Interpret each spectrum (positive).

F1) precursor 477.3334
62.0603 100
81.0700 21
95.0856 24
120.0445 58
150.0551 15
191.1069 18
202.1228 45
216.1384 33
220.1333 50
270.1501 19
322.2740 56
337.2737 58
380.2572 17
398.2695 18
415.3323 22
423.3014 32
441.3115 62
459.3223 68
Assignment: C27H45N2O5+; most likely C27H44N2O5 as [M+H]+. No structure assigned. Eluted at 375 s.
Peaks:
62.0603 = C2H8NO+
81.0700 = C6H9+
95.0856 = C7H11+
120.0445 = C7H6NO+
150.0551 = C8H8NO2+
191.1069 = C12H15O2+
202.1228 = C13H16NO+
216.1384 = C14H18NO+
220.1333 = C13H18NO2+
322.2740 = C20H36NO2+
337.2737 = C21H37O3+
380.2572 = C22H36O5+•
398.2695 = C25H36NO3+
415.3323 = C26H43N2O2+
423.3014 = C27H39N2O2+
441.3115 = C27H41N2O3+
459.3223 = C27H43N2O4+

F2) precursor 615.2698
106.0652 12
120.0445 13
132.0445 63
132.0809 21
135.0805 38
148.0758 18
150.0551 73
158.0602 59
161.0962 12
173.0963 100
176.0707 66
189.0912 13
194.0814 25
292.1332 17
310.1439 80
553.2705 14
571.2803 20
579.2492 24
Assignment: [M+H]+ of C35H38N2O8; best candidate, uncertain: CC(C)(c1ccc(OCC(O)CNc2ccccc2C(=O)O)cc1)c1ccc(OCC(O)CNc2ccccc2C(=O)O)cc1. Eluted at 386 s.
Ranked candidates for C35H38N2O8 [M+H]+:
CC(C)(c1ccc(OCC(O)CNc2ccccc2C(=O)O)cc1)c1ccc(OCC(O)CNc2ccccc2C(=O)O)cc1, p=60%
other, p=40%
Peaks:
106.0652 = C7H8N+
120.0445 = C7H6NO+
132.0445 = C8H6NO+
132.0809 = C9H10N+
135.0805 = C9H11O+
148.0758 = C9H10NO+
150.0551 = C8H8NO2+
158.0602 = C10H8NO+
161.0962 = C11H13O+
173.0963 = C12H13O+
176.0707 = C10H10NO2+
189.0912 = C12H13O2+
194.0814 = C10H12NO3+
292.1332 = C19H18NO2+
310.1439 = C19H20NO3+
553.2705 = C34H37N2O5+
571.2803 = C34H39N2O6+
579.2492 = C35H35N2O6+

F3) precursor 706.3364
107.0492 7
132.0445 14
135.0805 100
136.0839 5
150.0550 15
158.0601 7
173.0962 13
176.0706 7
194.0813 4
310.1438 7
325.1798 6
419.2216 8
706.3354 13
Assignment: Fragments with one fitting formula: 135.0805 C9H11O+, 107.0492 C7H7O+. Formula candidates: C43H48NO8+ (96% of fragment height). Eluted at 423 s.

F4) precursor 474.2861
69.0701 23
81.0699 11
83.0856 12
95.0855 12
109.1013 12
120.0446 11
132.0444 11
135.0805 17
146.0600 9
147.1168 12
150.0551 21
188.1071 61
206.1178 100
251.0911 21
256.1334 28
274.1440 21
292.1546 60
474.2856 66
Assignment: Ion formula probably C27H40NO6+. Another ion of the same compound would help confirm this. Eluted at 415 s.
Peaks:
69.0701 = C5H9+
81.0699 = C6H9+
83.0856 = C6H11+
95.0855 = C7H11+
109.1013 = C8H13+
120.0446 = C7H6NO+
132.0444 = C8H6NO+
135.0805 = C9H11O+
146.0600 = C9H8NO+
147.1168 = C11H15+
150.0551 = C8H8NO2+
188.1071 = C12H14NO+
206.1178 = C12H16NO2+
251.0911 = C13H15O5+
256.1334 = C16H18NO2+
274.1440 = C16H20NO3+
292.1546 = C16H22NO4+
474.2856 = precursor

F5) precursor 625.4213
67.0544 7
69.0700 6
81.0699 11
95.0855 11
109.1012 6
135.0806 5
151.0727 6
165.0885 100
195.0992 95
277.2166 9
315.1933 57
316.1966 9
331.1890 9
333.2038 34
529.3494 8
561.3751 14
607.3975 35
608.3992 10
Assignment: Fragments with one fitting formula: 135.0806 C9H11O+, 109.1012 C8H13+, 95.0855 C7H11+, 81.0699 C6H9+, 69.0700 C5H9+, 67.0544 C5H7+. Eluted at 483 s.

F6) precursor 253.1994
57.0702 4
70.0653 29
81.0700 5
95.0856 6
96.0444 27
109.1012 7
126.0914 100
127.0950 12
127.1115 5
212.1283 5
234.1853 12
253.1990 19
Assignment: Ion formula C15H26NO2+; adduct and structure open. What was isolated is the M+1 isotope of that ion. Eluted at 407 s.

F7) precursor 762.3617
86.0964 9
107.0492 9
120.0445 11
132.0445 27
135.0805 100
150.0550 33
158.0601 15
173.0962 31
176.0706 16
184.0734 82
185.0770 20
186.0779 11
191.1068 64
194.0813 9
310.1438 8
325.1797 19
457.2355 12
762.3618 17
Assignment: Fragments with one fitting formula: 135.0805 C9H11O+, 107.0492 C7H7O+, 86.0964 C5H12N+. Eluted at 449 s.

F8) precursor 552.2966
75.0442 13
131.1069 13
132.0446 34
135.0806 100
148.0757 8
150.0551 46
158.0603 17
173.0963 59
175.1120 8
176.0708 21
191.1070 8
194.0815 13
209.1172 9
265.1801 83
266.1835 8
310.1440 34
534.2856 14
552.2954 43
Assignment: Mass differences fit H2O to 534.2856. Formula candidates: C32H42NO7+ (94% of fragment height); C27H47NNaO7S+ (97% of fragment height). If C32H42NO7+: assigned ions: 534.2856 C32H40NO6+, 310.1440 C19H20NO3+, 265.1801 C16H25O3+, 209.1172 C12H17O3+, 194.0815 C10H12NO3+, 191.1070 C12H15O2+, 176.0708 C10H10NO2+, 175.1120 C12H15O+, 173.0963 C12H13O+, 158.0603 C10H8NO+, 150.0551 C8H8NO2+, 148.0757 C9H10NO+, 135.0806 C9H11O+, 132.0446 C8H6NO+, 131.1069 C7H15O2+, 75.0442 C3H7O2+. Eluted at 409 s.

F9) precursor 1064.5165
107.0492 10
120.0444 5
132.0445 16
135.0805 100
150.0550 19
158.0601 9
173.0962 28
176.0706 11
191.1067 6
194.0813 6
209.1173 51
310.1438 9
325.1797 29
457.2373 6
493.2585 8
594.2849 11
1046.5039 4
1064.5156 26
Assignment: Fragments with one fitting formula: 135.0805 C9H11O+, 107.0492 C7H7O+. Eluted at 454 s.

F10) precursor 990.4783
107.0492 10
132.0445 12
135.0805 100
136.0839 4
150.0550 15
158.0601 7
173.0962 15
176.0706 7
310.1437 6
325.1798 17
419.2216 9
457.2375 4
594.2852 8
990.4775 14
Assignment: Fragments with one fitting formula: 135.0805 C9H11O+, 107.0492 C7H7O+. Eluted at 471 s.

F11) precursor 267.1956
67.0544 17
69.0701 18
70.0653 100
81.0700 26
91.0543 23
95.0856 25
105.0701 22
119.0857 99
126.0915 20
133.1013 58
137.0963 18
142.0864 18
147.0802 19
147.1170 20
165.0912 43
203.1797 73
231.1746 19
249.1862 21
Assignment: Mass differences fit H2O to 249.1862, 2 H2O to 231.1746, CH2O2 + H2O to 203.1797. Fragments with one fitting formula: 165.0912 C10H13O2+, 147.1170 C11H15+, 137.0963 C9H13O+, 133.1013 C10H13+, 119.0857 C9H11+, 105.0701 C8H9+, 95.0856 C7H11+, 91.0543 C7H7+, 81.0700 C6H9+, 69.0701 C5H9+, 67.0544 C5H7+. Often a marker: 91.0543 (benzyl or tropylium); isomers are possible. Eluted at 390 s.

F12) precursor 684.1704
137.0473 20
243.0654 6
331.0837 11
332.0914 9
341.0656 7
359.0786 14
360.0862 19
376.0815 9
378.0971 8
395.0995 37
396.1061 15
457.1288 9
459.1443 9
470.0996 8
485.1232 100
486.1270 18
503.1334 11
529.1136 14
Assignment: Formula candidates: C36H30NO13+ (100% of fragment height). Eluted at 378 s.

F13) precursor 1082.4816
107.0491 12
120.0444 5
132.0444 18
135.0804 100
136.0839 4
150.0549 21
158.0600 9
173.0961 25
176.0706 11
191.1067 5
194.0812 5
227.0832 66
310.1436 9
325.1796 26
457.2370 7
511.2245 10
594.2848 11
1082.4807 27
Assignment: Fragments with one fitting formula: 135.0804 C9H11O+, 107.0491 C7H7O+. Eluted at 487 s.

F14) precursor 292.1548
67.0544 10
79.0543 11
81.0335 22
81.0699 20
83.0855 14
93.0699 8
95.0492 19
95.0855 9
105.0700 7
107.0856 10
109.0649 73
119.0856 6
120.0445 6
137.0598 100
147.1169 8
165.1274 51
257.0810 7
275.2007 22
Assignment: Ion formula probably C16H22NO4+. Eluted at 394 s.
Peaks:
67.0544 = C5H7+
79.0543 = C6H7+
81.0335 = C5H5O+
81.0699 = C6H9+
83.0855 = C6H11+
93.0699 = C7H9+
95.0492 = C6H7O+
95.0855 = C7H11+
105.0700 = C8H9+
107.0856 = C8H11+
109.0649 = C7H9O+
119.0856 = C9H11+
120.0445 = C7H6NO+
137.0598 = C8H9O2+
147.1169 = C11H15+
165.1274 = C11H17O+

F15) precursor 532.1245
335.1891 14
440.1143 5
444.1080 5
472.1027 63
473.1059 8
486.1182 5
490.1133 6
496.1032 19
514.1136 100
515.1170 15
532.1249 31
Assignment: Ion formula probably C28H22NO10+. Eluted at 381 s.
Peaks:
440.1143 = C26H18NO6+
444.1080 = C25H18NO7+
472.1027 = C26H18NO8+
486.1182 = C27H20NO8+
490.1133 = C26H20NO9+
496.1032 = C28H18NO8+
514.1136 = C28H20NO9+
532.1249 = precursor

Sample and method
Source: Alternaria
Instrument: Q Exactive
Extract: ethyl acetate
Time: 3 weeks
Method: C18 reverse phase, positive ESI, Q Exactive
Material: fungal culture extract
Dataset: Chemical and Genetic Fungal Diversity
